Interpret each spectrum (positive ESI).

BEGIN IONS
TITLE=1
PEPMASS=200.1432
157.0893 9
170.0959 100 C12H12N+
171.1014 18
175.0611 4
200.1422 15 C14H18N+ precursor
END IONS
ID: Ion C14H18N+, likely [M+H]+ of C14H17N; structure open. A better scan would help confirm this. Retention 258 s.

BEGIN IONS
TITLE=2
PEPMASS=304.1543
150.0906 24 C9H12NO+
182.1168 100 C10H16NO2+ (piece *C1CC2CCC(C1C(=O)OC)N2C)
183.1198 10
END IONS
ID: Likely Cocaine, COC(=O)C1C(OC(=O)c2ccccc2)CC2CCC1N2C (C17H21NO4, [M+H]+). Likely class: Benzene and substituted derivatives. Retention 230 s.
Possible structures for C17H21NO4 [M+H]+ (probability): Cocaine, COC(=O)C1C(OC(=O)c2ccccc2)CC2CCC1N2C 80% | COC(=O)C1(OC(=O)c2ccccc2)CC2CCC(C1)N2C 4% | something else 16%

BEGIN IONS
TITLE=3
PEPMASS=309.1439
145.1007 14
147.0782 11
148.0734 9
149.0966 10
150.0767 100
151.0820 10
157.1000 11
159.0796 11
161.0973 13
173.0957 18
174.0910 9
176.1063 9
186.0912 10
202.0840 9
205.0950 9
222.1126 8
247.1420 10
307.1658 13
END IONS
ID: By mass alone: 157.1000 C12H13+, 145.1007 C11H13+. No formula scored well. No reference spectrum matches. Retention 165 s.

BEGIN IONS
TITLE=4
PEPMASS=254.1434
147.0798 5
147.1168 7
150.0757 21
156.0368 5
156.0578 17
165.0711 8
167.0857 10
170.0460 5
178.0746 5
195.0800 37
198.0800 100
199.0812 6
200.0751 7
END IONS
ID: Losses from the precursor: C4H8 to 198.0800. By mass alone: 147.1168 C11H15+. No formula scored well. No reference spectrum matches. Retention 409 s.

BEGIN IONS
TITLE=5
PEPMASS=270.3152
156.1738 11 C10H22N+
158.1898 100 C10H24N+
159.1931 9
270.3148 73 C18H40N+ precursor
END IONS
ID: Likely Dimethyldioctylammonium, CCCCCCCC[N+](C)(C)CCCCCCCC (C18H40N, [M]+). Likely class: Organonitrogen compounds. Retention 517 s.
Possible structures for C18H40N [M]+ (probability): Dimethyldioctylammonium, CCCCCCCC[N+](C)(C)CCCCCCCC 83% | something else 17%

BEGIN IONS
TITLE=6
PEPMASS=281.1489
146.0974 7
148.0750 17 C9H10NO+
150.0910 8 C9H12NO+
160.1114 7 C11H14N+
162.0912 9 C10H12NO+
163.0559 7
163.0866 13 C9H11N2O+
176.1072 7 C11H14NO+
179.1164 9 C10H15N2O+
188.1071 8 C12H14NO+
190.0861 7 C11H12NO2+
192.1001 7
193.1326 15 C11H17N2O+
202.0858 9 C12H12NO2+
245.1276 100 C14H17N2O2+
246.1295 15
263.1390 14 C14H19N2O3+
279.1785 10
END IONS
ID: Tentative composition C14H21N2O4+. Retention 105 s.

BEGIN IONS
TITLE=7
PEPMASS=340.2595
209.1642 100 C12H21N2O+
210.1677 12
226.1909 10 C12H24N3O+
227.1748 34 C12H23N2O2+
228.1775 5
322.2483 17 C18H32N3O2+
340.2587 14 C18H34N3O3+ precursor
END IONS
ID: [M+H]+ of C18H33N3O3; best candidate, uncertain: O=C1CCCCCNC(=O)CCCCCNC(=O)CCCCCN1. Retention 167 s.
Possible structures for C18H33N3O3 [M+H]+ (probability): O=C1CCCCCNC(=O)CCCCCNC(=O)CCCCCN1 63% | something else 37%

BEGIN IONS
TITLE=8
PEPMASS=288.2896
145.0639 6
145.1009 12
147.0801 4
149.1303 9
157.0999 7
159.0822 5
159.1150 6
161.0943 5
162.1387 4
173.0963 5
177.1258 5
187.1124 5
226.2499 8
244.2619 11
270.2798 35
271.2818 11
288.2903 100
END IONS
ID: Tentative composition C17H38NO2+. Retention 484 s.

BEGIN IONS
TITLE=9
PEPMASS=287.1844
145.1002 34 C11H13+
149.0947 4 C10H13O+
149.1321 45 C11H17+
150.1358 5
159.1163 20 C12H15+
161.1307 6
163.1131 6
167.1419 100 C11H19O+
168.1451 12
169.1017 4
171.1164 6 C13H15+
175.1480 5 C13H19+
177.1269 16 C12H17O+
187.1111 13 C13H15O+
195.1381 13 C12H19O2+
223.1331 7 C13H19O3+
END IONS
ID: Ion C15H27O5+, likely [M+H]+ of C15H26O5; structure open. Retention 509 s.

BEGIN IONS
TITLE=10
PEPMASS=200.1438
157.0878 13 C11H11N+•
170.0960 100 C12H12N+
171.1027 26 C12H13N+•
200.1427 13 C14H18N+ precursor
END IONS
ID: Ion C14H18N+, likely [M+H]+ of C14H17N; structure open. Retention 252 s.

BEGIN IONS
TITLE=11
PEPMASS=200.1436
157.0864 9
170.0957 100 C12H12N+
171.1008 24
200.1427 13 C14H18N+ precursor
END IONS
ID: Ion C14H18N+, likely [M+H]+ of C14H17N; structure open. A better scan would help confirm this. Retention 258 s.

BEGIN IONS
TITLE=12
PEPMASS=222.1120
146.0578 8
147.0670 100 C9H9NO+•
148.0731 10
159.0903 5
160.0746 51 C10H10NO+
161.0829 44 C10H11NO+•
162.0882 5
176.1062 11 C11H14NO+
189.0774 6
END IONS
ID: Ion C12H16NO3+, likely [M+H]+ of C12H15NO3; structure open. Retention 110 s.

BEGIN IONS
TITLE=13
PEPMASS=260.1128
149.0459 20 C8H7NO2+•
150.0541 59 C8H8NO2+
151.0641 9
152.0698 100 C8H10NO2+
154.0493 29 C7H8NO3+
154.0854 29 C8H12NO2+
155.0530 10
160.0977 9
164.0711 57
166.0508 9
167.0580 21 C8H9NO3+•
168.0654 37 C8H10NO3+
182.0801 21 C9H12NO3+
183.0873 11
186.0759 19 C8H12NO4+
200.0921 8 C9H14NO4+
214.0704 25 C9H12NO5+
224.0920 19 C11H14NO4+
END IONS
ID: Tentatively COC(=O)CNC1=C(OC)C(=O)CC(O)(CO)C1 or a related isomer (C11H17NO6, [M+H]+). Retention 76 s.
Possible structures for C11H17NO6 [M+H]+ (probability): COC(=O)CNC1=C(OC)C(=O)CC(O)(CO)C1 18% | something else 82%

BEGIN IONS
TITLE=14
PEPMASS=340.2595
209.1642 100 C12H21N2O+
210.1677 7
226.1905 12 C12H24N3O+
227.1743 31 C12H23N2O2+
228.1588 5 C12H22NO3+
228.1781 6
322.2486 18 C18H32N3O2+
340.2583 18 C18H34N3O3+ precursor
END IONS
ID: [M+H]+ of C18H33N3O3; best candidate, uncertain: O=C1CCCCCNC(=O)CCCCCNC(=O)CCCCCN1. Retention 169 s.
Possible structures for C18H33N3O3 [M+H]+ (probability): O=C1CCCCCNC(=O)CCCCCNC(=O)CCCCCN1 63% | something else 37%

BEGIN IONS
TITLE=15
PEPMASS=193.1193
149.0688 65 C6H7N5+•
150.0765 100 C6H8N5+
151.0802 10
158.0950 6
161.0687 15 C7H7N5+•
162.0761 9 C7H8N5+
162.0898 6
163.0763 11
164.0905 6
177.0877 32 C7H9N6+
178.0960 12 C7H10N6+•
193.1189 31 C8H13N6+ precursor
END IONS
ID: Ion C8H13N6+, likely [M+H]+ of C8H12N6; structure open. Retention 119 s.

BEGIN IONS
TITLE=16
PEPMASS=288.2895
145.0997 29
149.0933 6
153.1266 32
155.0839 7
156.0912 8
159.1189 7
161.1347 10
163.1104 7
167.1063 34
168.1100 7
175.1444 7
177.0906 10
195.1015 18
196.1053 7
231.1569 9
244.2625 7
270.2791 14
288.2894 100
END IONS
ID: Composition C17H38NO2+; not identified further. Retention 453 s.

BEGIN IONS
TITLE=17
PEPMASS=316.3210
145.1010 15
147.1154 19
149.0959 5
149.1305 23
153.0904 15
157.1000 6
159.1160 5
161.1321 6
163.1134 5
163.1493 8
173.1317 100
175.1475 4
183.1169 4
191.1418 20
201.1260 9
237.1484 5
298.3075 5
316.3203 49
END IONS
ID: Composition C19H42NO2+; not identified further. A better scan would help confirm this. Retention 515 s.

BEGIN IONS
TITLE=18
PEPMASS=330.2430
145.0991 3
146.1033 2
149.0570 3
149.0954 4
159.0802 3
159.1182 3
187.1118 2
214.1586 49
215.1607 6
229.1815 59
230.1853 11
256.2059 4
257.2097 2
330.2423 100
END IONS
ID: Formula candidates: C21H32NO2+ (52% of fragment height). The first would be C21H31NO2 as [M+H]+. Under C21H32NO2+: fragment formulas: 256.2059 C18H26N+, 214.1586 C15H20N+, 187.1118 C13H15O+, 159.0802 C11H11O+, 149.0954 C10H13O+. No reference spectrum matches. Retention 338 s.

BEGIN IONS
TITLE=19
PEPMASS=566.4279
177.0890 6
179.0349 5
209.1640 15 C12H21N2O+
228.1572 7
301.0677 5
305.1213 6
322.2485 15 C18H32N3O2+
340.2561 7
365.1552 7
421.1290 5
435.3346 21 C29H43N2O+
436.3323 9 C28H42N3O+
453.3428 9 C24H45N4O4+
494.1490 5
548.2551 5
548.4149 71 C30H54N5O4+
549.4191 25
566.4264 100 C30H56N5O5+ precursor
END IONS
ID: Ion C30H56N5O5+, likely [M+H]+ of C30H55N5O5; structure open. A better scan would help confirm this. Retention 225 s.
Possible structures for C30H55N5O5 [M+H]+ (probability): O=C1CCCCCNC(=O)CCCCCNC(=O)CCCCCNC(=O)CCCCCNC(=O)CCCCCN1 32% | something else 68%

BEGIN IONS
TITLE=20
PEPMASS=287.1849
145.0641 13 C10H9O+
145.1001 43 C11H13+
147.1152 11
149.0955 10 C10H13O+
149.1324 46 C11H17+
150.1358 7
151.1479 7 C11H19+
155.0885 6
159.1161 21 C12H15+
161.0957 16
163.1112 13
167.1427 100 C11H19O+
169.0989 9
175.1517 9
177.0894 9
177.1265 9 C12H17O+
195.1385 11
205.1214 6 C13H17O2+
END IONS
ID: Ion C15H27O5+, likely [M+H]+ of C15H26O5; structure open. Retention 509 s.

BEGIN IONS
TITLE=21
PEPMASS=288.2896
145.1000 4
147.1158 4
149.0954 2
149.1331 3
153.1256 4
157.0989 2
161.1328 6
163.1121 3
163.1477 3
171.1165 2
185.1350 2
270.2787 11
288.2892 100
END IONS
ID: Tentative composition C17H38NO2+. Retention 463 s.

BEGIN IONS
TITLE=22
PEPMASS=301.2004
145.0987 18
147.1152 27
149.1316 33 C11H17+
151.1118 7 C10H15O+
157.1015 14 C12H13+
159.0806 7 C11H11O+
159.1156 11 C12H15+
161.0947 6 C11H13O+
163.1478 7 C12H19+
165.0900 8 C10H13O2+
169.1046 7
171.1173 7
173.0016 6
173.1323 100 C13H17+
174.1347 17
183.1154 7 C14H15+
191.1073 9
191.1420 27 C13H19O+
END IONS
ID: Tentative composition C16H29O5+. Retention 511 s.
Possible structures for C16H28O5 [M+H]+ (probability): methyl 8-[5-(2-methoxy-2-oxoethyl)oxolan-2-yl]octanoate, COC(=O)CCCCCCCC1CCC(CC(=O)OC)O1 11% | COC(=O)C(C)CCC1C(C)C(OC(C)=O)CCC1(C)O 7% | COC(=O)CC12CCC(O1)C(C)(CCCC(C)CO)OC2 3% | something else 79%

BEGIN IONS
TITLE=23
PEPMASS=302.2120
201.1510 5
214.1583 100 C15H20N+
215.1627 18
228.1746 5 C16H22N+
229.1822 88 C16H23N+•
230.1856 11
286.0481 5
302.2110 80 C19H28NO2+ precursor
END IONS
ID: Tentative composition C19H28NO2+. Retention 242 s.

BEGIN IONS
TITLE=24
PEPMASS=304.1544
150.0907 39 C9H12NO+
151.0739 6 C9H11O2+
154.0833 4
169.0118 7
182.1169 100 C10H16NO2+
183.1198 11
285.0397 9
302.2106 7
END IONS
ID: [M+H]+ of C17H21NO4; best candidate, uncertain: Cocaine, COC(=O)C1C(OC(=O)c2ccccc2)CC2CCC1N2C. A better scan would help confirm this. Retention 231 s.
Possible structures for C17H21NO4 [M+H]+ (probability): Cocaine, COC(=O)C1C(OC(=O)c2ccccc2)CC2CCC1N2C 54% | CCOC(=O)C1C2CCC(CC1OC(=O)c1ccccc1)N2 15% | something else 31%

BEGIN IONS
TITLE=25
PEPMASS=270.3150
149.1319 9
151.1475 5
156.1740 11 C10H22N+
158.1894 100 C10H24N+
159.1931 11
175.1478 4
270.3149 71 C18H40N+ precursor
END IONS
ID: Composition C18H40N+; not identified further. A better scan would help confirm this. Retention 520 s.

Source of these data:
Organism or sample type: Synechococcus sp.
Instrument: maXis
Preparation in this study: Seawater DOM extracted on PPL cartridges, mixed with Synechococcus extract at set ratios, dried, redissolved in 200 uL 50% methanol; C18 UHPLC, water/acetonitrile 0.1% formic acid gradient, positive mode DDA on maXis.
Extract: PPL solid phase extract in 50% methanol
Material: seawater DOM plus 5 ug algae extract (low algae proportion)
Method: positive mode, MS2, maXis
Project: DOM LCMS Interlab Ring Trial - Lab 10
MassIVE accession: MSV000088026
